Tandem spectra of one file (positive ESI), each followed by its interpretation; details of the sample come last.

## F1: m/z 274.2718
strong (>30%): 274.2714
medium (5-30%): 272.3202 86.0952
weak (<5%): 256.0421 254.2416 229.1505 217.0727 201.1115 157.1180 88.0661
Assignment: Tentative composition C16H36NO2+. A better scan would help confirm this. Retention time: 577 s.

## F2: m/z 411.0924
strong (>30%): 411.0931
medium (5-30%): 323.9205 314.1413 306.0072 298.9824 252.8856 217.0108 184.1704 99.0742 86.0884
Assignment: Tentative composition C20H15F3N2NaO3+. This ion alone may not settle the call. Retention time: 306 s.

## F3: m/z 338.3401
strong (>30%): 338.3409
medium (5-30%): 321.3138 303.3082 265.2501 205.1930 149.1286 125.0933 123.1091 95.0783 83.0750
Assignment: Tentative composition C22H44NO+. Retention time: 465 s.

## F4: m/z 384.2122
strong (>30%): 267.1319 [C13H19N2O4+] 215.1354
medium (5-30%): 338.2067 [C17H28N3O4+] 268.1359 239.1347 216.1515 207.1102 154.0807 [C3H12N3O4+] 86.0882 84.0706
Assignment: Ion C18H30N3O6+, likely [M+H]+ of C18H29N3O6; structure open. (p = 0.89). Retention time: 175 s.

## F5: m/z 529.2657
strong (>30%): 283.1057 [C16H15N2O3+] 255.1109 [C15H15N2O2+] 227.1153 [C11H17NO4+•] 130.0594
medium (5-30%): 380.1622 284.1073 256.1129 229.1531 [C11H21N2O3+] 228.1187
weak (<5%): 127.0807
Assignment: Tentative composition C27H37N4O7+. This ion alone may not settle the call. (p = 0.85). Retention time: 180 s.

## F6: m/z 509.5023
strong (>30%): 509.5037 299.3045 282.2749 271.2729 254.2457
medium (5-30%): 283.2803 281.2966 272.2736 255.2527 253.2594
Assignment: The ion is C32H65N2O2+. A better scan would help confirm this. Retention time: 559 s.

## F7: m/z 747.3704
strong (>30%): 632.3056 [C34H42N5O7+] 604.3113 469.2406 376.1855 [C19H26N3O5+] 261.1217 [C14H17N2O3+] 233.1259
medium (5-30%): 229.1526 136.0696 116.0621 [C9H8+•] 86.0877
Assignment: Ion C39H51N6O9+, likely [M+H]+ of C39H50N6O9; structure open. Class: Polypeptides. (p = 0.88). Retention time: 175 s.

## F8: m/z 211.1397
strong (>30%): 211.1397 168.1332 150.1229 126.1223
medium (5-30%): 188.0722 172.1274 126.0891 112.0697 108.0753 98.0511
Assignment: Losses from the precursor: HNCO to 168.1332. Fragments with one fitting formula: 150.1229 C5H16N3O2+. Retention time: 178 s.

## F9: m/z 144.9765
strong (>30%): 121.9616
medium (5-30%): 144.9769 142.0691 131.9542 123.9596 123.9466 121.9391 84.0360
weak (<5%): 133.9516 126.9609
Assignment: Reads as inorganic or metal-containing ion. (p = 0.80). Retention time: 511 s.

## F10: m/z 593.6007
strong (>30%): 593.5972 [C38H77N2O2+ (precursor)] 310.3101 [C20H40NO+]
medium (5-30%): 328.3436 327.3366 [C20H43N2O+] 311.3111 309.3248 [C20H41N2+]
weak (<5%): 339.3427 281.2904 198.1150 157.0452
Assignment: Likely CCCCCCCCCCCCCCCCCC(=O)NCCNC(=O)CCCCCCCCCCCCCCCCC or a close isomer (C38H76N2O2, [M+H]+). Class: Fatty Acyls. (p = 0.73). Retention time: 580 s.
Structure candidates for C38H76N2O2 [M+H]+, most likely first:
  CCCCCCCCCCCCCCCCCC(=O)NCCNC(=O)CCCCCCCCCCCCCCCCC (0.73)
  not listed (0.27)

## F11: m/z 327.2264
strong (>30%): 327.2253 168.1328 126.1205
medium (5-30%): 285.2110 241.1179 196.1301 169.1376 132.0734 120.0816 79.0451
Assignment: Fragments with one fitting formula: 120.0816 C8H10N+. Retention time: 192 s.

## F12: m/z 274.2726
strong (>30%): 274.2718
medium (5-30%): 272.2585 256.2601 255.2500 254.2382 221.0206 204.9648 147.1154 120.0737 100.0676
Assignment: Tentative composition C16H36NO2+. A better scan would help confirm this. Retention time: 209 s.

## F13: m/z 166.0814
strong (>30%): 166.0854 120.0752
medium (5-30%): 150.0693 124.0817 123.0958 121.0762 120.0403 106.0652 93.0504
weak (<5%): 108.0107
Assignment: Formula candidates: C4H12N3O4+ (38% of fragment height). Losses from the precursor: CH2O2 to 120.0752. Retention time: 482 s.

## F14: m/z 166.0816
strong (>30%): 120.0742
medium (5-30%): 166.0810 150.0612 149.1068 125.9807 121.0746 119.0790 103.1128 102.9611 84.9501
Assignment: Unknown. Retention time: 185 s.

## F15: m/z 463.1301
strong (>30%): 299.0599 225.0421 223.0615
medium (5-30%): 355.0739 300.0681 [C16H14NO3S+] 297.0722 283.0314 224.0603 209.0097 207.0380
Assignment: Tentative composition C23H22F3N2O3S+. (p = 0.69). Retention time: 357 s.

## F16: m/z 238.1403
strong (>30%): 238.1398 [C11H21NNaO3+ (precursor)] 179.1213 178.1189 [C9H17NNaO+]
medium (5-30%): 231.0497 149.0699 148.0768 147.0632 136.1072 123.0729 120.0739
Assignment: Tentative composition C11H21NNaO3+. A better scan would help confirm this. (p = 0.76). Retention time: 205 s.

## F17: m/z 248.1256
strong (>30%): 248.1258 [C12H19NNaO3+ (precursor)] 202.1194 [C11H17NNaO+]
medium (5-30%): 246.2391 206.1138 [C10H17NNaO2+] 160.1071 120.0750 110.0540
weak (<5%): 203.1219 184.1085 [C11H15NNa+] 103.0446
Assignment: Tentative composition C12H19NNaO3+. A better scan would help confirm this. (p = 0.83). Retention time: 180 s.

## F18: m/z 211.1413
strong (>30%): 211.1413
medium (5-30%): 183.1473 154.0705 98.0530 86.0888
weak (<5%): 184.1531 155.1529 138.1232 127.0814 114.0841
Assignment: Fragments with one fitting formula: 155.1529 C9H19N2+. Retention time: 279 s.

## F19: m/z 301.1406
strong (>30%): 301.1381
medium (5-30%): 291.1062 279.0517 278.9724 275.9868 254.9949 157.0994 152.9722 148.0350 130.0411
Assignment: Tentative composition C16H22NaO4+. A better scan would help confirm this. Retention time: 301 s.

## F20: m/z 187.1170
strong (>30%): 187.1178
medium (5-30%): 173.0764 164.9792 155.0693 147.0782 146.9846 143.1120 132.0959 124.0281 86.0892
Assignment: No annotation. Retention time: 196 s.

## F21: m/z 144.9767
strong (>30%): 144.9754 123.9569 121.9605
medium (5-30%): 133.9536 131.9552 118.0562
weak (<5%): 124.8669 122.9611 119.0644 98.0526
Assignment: Reads as inorganic or metal-containing ion. A better scan would help confirm this. (p = 0.75). Retention time: 542 s.

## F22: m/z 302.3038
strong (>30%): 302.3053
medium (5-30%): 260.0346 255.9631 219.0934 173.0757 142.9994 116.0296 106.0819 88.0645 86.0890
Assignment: Tentative composition C18H40NO2+. A better scan would help confirm this. Retention time: 235 s.

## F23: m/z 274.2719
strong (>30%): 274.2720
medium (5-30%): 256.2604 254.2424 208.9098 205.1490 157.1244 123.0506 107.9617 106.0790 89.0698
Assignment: Tentative composition C16H36NO2+. A better scan would help confirm this. Retention time: 544 s.

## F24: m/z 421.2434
strong (>30%): 215.1353 207.1095 151.1176 [C4H15N4O2+]
medium (5-30%): 216.1409 208.1161 179.1142 [C5H15N4O3+]
weak (<5%): 209.1182 152.1192 114.0857 109.0686
Assignment: Ion C21H33N4O5+, likely [M+H]+ of C21H32N4O5; structure open. Class: Carboxylic acids and derivatives. (p = 0.82). Retention time: 175 s.

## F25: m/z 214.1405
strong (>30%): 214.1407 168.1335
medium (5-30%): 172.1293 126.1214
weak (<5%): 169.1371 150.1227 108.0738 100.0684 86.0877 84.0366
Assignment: Losses from the precursor: C2H2O to 172.1293, CH2O2 to 168.1335. Fragments with one fitting formula: 150.1227 C5H16N3O2+. Retention time: 177 s.

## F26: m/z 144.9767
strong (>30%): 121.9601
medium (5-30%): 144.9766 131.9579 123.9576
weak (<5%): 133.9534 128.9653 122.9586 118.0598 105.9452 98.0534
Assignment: Reads as inorganic or metal-containing ion. (p = 0.80). Retention time: 575 s.

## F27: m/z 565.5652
strong (>30%): 565.5667 [C36H73N2O2+ (precursor)] 327.3358 [C20H43N2O+] 310.3083 [C20H40NO+] 299.3038 [C18H39N2O+] 282.2773 [C18H36NO+]
medium (5-30%): 328.3380 311.3118 309.3246 [C20H41N2+] 283.2802 281.2931 [C18H37N2+]
Assignment: Likely N-[2-(hexadecanoylamino)ethyl]octadecanamide, CCCCCCCCCCCCCCCCCC(=O)NCCNC(=O)CCCCCCCCCCCCCCC or a close isomer (C36H72N2O2, [M+H]+). Class: Fatty Acyls. (p = 0.73). Retention time: 565 s.
Structure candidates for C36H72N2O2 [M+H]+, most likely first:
  N-[2-(hexadecanoylamino)ethyl]octadecanamide, CCCCCCCCCCCCCCCCCC(=O)NCCNC(=O)CCCCCCCCCCCCCCC (0.73)
  not listed (0.27)

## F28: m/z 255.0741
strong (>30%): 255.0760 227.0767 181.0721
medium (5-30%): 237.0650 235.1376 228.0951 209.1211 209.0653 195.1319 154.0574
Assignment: The ion is C14H11N2O3+. A better scan would help confirm this. Retention time: 188 s.

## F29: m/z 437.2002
strong (>30%): 203.1007 [C8H15N2O4+]
medium (5-30%): 304.1188 [C16H18NO5+] 235.1114 [C17H15O+] 228.0266 207.1050 [C15H13N+•] 195.9672 143.0273 136.0677 102.0479 74.9223
Assignment: Ion C20H29N4O7+, likely [M+H]+ of C20H28N4O7; structure open. A better scan would help confirm this. (p = 0.86). Retention time: 365 s.
Structure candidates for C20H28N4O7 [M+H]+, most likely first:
  CC(N)C(=O)NC(Cc1ccc(O)cc1)C(=O)N1CCCC1C(=O)NC(CO)C(=O)O (in silico) (0.17)
  not listed (0.83)

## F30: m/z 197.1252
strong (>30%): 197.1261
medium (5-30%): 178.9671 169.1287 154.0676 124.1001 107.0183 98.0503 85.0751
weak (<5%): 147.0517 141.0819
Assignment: Losses from the precursor: CO to 169.1287. Fragments with one fitting formula: 85.0751 C4H9N2+. Retention time: 182 s.

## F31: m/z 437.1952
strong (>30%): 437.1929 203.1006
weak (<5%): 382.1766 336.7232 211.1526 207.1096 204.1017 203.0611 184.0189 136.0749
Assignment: Tentative composition C24H30NaO6+. This ion alone may not settle the call. Retention time: 236 s.

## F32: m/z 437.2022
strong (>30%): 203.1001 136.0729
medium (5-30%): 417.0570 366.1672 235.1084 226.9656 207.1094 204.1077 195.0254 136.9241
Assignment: Ion C20H29N4O7+, likely [M+H]+ of C20H28N4O7; structure open. Retention time: 277 s.

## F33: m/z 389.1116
strong (>30%): 225.0394 223.0645 [C14H8FN2+] 167.0513 [C6H9F2O3+]
medium (5-30%): 299.0557 [C17H8F3NO+•] 297.0806 283.0319 227.0159 226.0450 209.0087 190.9998
Assignment: Tentative composition C20H16F3N2O3+. A better scan would help confirm this. (p = 0.83). Retention time: 306 s.

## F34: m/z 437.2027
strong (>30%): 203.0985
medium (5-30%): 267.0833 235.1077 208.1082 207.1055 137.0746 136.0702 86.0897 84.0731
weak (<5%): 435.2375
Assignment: The ion is C20H29N4O7+. A better scan would help confirm this. Retention time: 580 s.

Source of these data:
MS platform: maXis
Sample: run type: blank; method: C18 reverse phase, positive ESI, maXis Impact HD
Study: HMP cultures full set
